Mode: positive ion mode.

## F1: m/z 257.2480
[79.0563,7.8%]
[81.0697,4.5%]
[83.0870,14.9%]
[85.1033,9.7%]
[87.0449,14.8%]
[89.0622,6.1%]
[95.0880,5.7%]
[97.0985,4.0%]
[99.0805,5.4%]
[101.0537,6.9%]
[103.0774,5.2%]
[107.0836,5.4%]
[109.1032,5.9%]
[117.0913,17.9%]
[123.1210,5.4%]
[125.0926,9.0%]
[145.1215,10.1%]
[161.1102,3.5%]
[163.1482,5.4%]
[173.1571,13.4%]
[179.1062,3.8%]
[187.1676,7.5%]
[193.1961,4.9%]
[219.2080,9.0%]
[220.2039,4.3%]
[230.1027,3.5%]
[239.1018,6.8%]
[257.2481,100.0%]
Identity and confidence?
Ion formula probably C16H33O2+. Elutes at 10.8 min.

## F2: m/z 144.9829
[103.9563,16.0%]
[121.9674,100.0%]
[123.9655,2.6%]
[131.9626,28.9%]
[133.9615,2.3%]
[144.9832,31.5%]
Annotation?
Ion formula probably C5H2N2NaS+. The call may need more than this one scan. Much of the strong signal is not assigned to this ion. Elutes at 11.1 min.

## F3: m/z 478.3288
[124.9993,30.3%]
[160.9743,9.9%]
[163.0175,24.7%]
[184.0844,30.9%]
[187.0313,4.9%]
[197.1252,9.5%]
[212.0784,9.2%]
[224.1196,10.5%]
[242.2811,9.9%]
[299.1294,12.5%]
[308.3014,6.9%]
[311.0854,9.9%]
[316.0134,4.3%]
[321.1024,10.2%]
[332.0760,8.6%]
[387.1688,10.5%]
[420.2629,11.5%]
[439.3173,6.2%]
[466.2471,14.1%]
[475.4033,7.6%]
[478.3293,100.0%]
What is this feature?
Ion formula probably C24H49NO6P+. This scan alone may not settle the call. Elutes at 11.3 min.

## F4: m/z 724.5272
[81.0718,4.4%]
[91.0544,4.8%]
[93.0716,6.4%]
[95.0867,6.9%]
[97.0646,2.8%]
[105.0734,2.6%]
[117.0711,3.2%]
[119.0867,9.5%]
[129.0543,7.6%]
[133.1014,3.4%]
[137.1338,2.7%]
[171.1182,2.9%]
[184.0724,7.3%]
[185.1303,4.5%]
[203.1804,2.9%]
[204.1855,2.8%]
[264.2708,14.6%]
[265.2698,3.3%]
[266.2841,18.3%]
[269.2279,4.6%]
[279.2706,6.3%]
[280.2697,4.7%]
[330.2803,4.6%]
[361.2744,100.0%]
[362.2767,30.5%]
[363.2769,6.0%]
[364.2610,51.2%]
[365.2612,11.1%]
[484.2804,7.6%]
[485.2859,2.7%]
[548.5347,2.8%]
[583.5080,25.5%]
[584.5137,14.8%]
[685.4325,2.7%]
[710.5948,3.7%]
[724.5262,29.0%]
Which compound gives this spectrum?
Composition C41H75NO7P+; not identified further. Elutes at 11.7 min.

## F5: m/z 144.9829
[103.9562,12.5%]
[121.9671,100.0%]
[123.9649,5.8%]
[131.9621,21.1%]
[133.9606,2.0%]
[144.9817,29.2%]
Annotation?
Reads as chromium adduct ion (CrC2H7NO3+). This scan alone may not settle the call. Confidence 0.84. Elutes at 11.2 min.

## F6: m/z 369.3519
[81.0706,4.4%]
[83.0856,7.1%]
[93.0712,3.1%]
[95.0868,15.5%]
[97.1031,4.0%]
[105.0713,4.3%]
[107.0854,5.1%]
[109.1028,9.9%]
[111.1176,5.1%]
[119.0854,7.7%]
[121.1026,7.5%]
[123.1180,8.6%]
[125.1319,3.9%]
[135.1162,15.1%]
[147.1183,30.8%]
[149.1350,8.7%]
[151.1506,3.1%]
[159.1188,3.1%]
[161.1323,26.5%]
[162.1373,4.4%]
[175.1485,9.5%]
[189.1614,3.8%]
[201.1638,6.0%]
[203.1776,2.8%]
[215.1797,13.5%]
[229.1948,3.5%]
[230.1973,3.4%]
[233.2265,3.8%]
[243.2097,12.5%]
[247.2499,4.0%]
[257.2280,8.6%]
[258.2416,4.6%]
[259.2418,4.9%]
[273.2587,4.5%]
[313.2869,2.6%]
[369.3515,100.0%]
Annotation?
Composition C27H45+; not identified further. This scan alone may not settle the call. Confidence 0.95. Elutes at 11.4 min.
Fragment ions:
- 369.3515 C27H45+ precursor
- 273.2587 C20H33+ loss of C7H12
- 257.2280 C19H29+
- 233.2265 C17H29+
- 215.1797 C16H23+
- 201.1638 C15H21+
- 175.1485 C13H19+
- 161.1323 C12H17+
- 147.1183 C11H15+
- 123.1180 C9H15+
- 121.1026 C9H13+
- 119.0854 C9H11+
- 111.1176 C8H15+
- 107.0854 C8H11+
- 105.0713 C8H9+
- 95.0868 C7H11+
- 93.0712 C7H9+
- 83.0856 C6H11+
- 81.0706 C6H9+

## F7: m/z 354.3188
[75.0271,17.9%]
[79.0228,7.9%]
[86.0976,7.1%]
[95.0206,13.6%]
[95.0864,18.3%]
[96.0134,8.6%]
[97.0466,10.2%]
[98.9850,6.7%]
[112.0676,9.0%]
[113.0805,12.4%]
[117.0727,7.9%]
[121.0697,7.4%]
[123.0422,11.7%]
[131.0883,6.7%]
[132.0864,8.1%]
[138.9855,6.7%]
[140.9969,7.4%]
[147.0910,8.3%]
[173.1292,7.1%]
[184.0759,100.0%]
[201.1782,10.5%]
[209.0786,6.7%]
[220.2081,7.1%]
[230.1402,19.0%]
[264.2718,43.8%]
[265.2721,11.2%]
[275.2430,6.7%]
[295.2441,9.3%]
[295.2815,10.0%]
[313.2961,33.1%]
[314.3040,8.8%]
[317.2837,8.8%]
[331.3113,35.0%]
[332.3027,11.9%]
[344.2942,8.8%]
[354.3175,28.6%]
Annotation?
Low-mass fragments fit 95.0864 C7H11+. Elutes at 10.9 min.

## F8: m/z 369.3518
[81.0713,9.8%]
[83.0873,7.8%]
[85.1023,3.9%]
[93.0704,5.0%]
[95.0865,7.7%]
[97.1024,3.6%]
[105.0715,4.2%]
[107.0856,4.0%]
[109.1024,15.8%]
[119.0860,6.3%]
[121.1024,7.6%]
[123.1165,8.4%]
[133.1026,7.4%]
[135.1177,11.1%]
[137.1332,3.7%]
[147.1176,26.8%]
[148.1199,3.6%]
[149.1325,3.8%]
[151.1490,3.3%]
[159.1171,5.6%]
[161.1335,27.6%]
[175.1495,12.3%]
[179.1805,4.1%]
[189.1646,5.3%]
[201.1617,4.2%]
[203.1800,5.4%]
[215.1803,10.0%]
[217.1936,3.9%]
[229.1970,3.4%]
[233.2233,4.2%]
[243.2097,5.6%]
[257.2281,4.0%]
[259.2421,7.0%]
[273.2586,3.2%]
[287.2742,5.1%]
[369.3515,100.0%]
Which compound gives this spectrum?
Tentatively 5beta-cholestane-3alpha,7alpha-diol, CC(C)CCCC(C)C1CCC2C3C(O)CC4CC(O)CCC4(C)C3CCC12C or a related isomer (C27H48O2, [M+H-2H2O]+). Class: Steroids and steroid derivatives. Confidence 0.51. Elutes at 11.4 min.
Structure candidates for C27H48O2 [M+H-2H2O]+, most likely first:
- 5-beta-cholestan-3-beta,6-beta-diol, CC(C)CCCC(C)C1CCC2C3CC(O)C4CC(O)CCC4(C)C3CCC12C (13%)
- CC(C)CCCC(C)C1CCC2C3CCC4CC(O)CC(O)C4(C)C3CCC12C (6%)
- 5beta-cholestane-3alpha,7alpha-diol, CC(C)CCCC(C)C1CCC2C3C(O)CC4CC(O)CCC4(C)C3CCC12C (5%)
- 5alpha-Hydroxycholesterol, CC(C)CCCC(C)C1CCC2C3CCC4(O)CC(O)CCC4(C)C3CCC12C (5%)
- something else (71%)
Fragment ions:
- 369.3515 C27H45+ precursor
- 287.2742 C21H35+ loss of C6H10
- 273.2586 C20H33+ loss of C7H12
- 257.2281 C19H29+
- 229.1970 C17H25+
- 215.1803 C16H23+
- 203.1800 C15H23+
- 189.1646 C14H21+
- 179.1805 C13H23+
- 175.1495 C13H19+
- 161.1335 C12H17+
- 159.1171 C12H15+
- 151.1490 C11H19+
- 149.1325 C11H17+
- 147.1176 C11H15+
- 137.1332 C10H17+
- 135.1177 C10H15+
- 133.1026 C10H13+
- 123.1165 C9H15+
- 121.1024 C9H13+
- 119.0860 C9H11+
- 109.1024 C8H13+
- 107.0856 C8H11+
- 97.1024 C7H13+
- 95.0865 C7H11+
- 93.0704 C7H9+
- 85.1023 C6H13+

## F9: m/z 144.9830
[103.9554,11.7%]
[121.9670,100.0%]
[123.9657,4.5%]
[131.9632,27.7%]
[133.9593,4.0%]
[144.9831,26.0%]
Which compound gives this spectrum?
Ion formula probably C5H2N2NaS+. The call may need more than this one scan. Much of the strong signal is not assigned to this ion. Elutes at 10.9 min.

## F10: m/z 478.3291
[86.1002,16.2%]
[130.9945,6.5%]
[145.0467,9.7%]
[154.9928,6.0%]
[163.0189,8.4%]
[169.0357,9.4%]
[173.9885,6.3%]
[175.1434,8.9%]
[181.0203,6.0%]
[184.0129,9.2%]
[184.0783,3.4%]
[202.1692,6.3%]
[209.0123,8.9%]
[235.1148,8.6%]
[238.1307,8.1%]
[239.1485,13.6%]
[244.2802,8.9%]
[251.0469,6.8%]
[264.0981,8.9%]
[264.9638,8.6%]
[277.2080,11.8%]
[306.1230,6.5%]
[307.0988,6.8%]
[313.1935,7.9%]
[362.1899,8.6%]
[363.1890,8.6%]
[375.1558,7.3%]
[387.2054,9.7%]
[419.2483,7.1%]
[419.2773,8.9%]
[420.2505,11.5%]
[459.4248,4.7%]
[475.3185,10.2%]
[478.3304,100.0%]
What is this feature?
Ion formula probably C24H49NO6P+. Elutes at 11.1 min.

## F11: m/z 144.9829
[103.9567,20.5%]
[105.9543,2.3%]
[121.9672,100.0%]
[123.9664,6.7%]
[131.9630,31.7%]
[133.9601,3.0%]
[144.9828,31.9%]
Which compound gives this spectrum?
Reads as chromium adduct ion (CrC2H7NO3+). This scan alone may not settle the call. Confidence 0.84. Elutes at 11.5 min.

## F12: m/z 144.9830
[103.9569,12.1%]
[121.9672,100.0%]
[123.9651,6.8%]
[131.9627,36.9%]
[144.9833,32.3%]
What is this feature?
Ion formula probably C5H2N2NaS+. The call may need more than this one scan. Much of the strong signal is not assigned to this ion. Elutes at 11.0 min.

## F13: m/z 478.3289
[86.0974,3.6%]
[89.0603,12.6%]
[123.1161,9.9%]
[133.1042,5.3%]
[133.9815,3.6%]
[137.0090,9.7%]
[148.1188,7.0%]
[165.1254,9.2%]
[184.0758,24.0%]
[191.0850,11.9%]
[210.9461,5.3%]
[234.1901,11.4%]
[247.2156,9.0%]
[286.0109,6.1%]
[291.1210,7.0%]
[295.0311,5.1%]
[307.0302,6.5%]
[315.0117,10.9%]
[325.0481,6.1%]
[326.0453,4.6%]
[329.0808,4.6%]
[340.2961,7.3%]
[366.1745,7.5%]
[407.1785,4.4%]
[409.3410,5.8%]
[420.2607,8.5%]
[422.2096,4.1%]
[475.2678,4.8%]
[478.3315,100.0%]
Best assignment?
Ion formula probably C24H49NO6P+. Elutes at 11.3 min.

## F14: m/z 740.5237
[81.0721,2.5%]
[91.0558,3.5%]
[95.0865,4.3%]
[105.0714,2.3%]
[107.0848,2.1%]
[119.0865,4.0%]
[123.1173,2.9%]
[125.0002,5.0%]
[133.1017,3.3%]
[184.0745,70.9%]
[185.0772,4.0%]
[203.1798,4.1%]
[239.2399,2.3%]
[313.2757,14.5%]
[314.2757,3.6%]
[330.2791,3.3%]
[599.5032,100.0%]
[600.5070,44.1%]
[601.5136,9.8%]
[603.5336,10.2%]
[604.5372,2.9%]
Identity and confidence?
Composition C41H75NO8P+; not identified further. Class: Glycerophospholipids. Confidence 1.00. Elutes at 10.8 min.
Fragment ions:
- 313.2757 C19H37O3+
- 203.1798 C15H23+
- 184.0745 C5H15NO4P+
- 125.0002 C2H6O4P+
- 119.0865 C9H11+
- 95.0865 C7H11+

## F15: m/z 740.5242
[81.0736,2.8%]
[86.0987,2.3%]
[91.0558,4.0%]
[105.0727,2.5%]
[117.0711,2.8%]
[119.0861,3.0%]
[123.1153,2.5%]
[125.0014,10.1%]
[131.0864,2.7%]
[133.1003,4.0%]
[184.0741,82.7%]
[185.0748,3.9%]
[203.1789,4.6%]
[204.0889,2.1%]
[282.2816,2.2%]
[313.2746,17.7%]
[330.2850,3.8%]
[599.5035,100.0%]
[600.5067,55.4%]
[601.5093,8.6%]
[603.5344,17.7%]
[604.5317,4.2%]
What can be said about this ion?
Composition C41H75NO8P+; not identified further. Class: Glycerophospholipids. Confidence 1.00. Elutes at 10.8 min.
Fragment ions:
- 604.5317 C38H70NO4+
- 313.2746 C19H37O3+
- 184.0741 C5H15NO4P+

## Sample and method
Species: Mus musculus
Instrument: maXis 4G
Preparation in this study: Plasma extracted with 100% methanol, lyophilized, resuspended in 50:50 methanol:water; undiluted and 10x dilution injected; LC-MS/MS on maXis 4G qTOF.
Setting: germ-free
Dose: undiluted
Extract: methanol
Material: portal vein blood plasma
Title: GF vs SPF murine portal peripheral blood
